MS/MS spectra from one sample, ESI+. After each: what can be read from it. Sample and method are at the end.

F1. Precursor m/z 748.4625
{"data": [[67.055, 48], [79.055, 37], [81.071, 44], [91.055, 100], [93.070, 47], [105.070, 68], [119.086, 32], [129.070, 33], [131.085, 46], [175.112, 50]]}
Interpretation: Formula candidates: C41H66NO11+ (score 0.77, explains 91%). Top candidate: [M+H]+ of C41H65NO11. Under C41H66NO11+: main product ions: 175.112 C12H15O+, 131.085 C10H11+, 129.070 C10H9+, 119.086 C9H11+, 105.070 C8H9+, 93.070 C7H9+, 91.055 C7H7+, 81.071 C6H9+, 79.055 C6H7+, 67.055 C5H7+. CE 27.5.

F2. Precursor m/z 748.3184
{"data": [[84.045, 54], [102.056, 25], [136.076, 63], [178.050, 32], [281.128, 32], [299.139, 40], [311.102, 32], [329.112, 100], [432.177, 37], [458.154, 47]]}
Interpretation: Fragments with one fitting formula: 136.076 C8H10NO+, 84.045 C4H6NO+. Commonly read as 136.076 (tyrosine immonium), 84.045 (glutamate or glutamine fragment), though other structures fit. CE 27.5.

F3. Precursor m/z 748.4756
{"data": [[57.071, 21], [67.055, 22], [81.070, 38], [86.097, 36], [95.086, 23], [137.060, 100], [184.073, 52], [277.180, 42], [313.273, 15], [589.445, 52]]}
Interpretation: Fragments with one fitting formula: 95.086 C7H11+, 86.097 C5H12N+, 81.070 C6H9+, 57.071 C4H9+. Formula candidates: C43H67NNaO8+ (score 0.09, explains 77%). CE 27.5.

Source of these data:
Organism listed for the study: Physcomitrium patens
Mass spectrometer: Q Exactive
Project: Reference metabolome of Physcomitrium patens, several tissues, redundant spectra removed
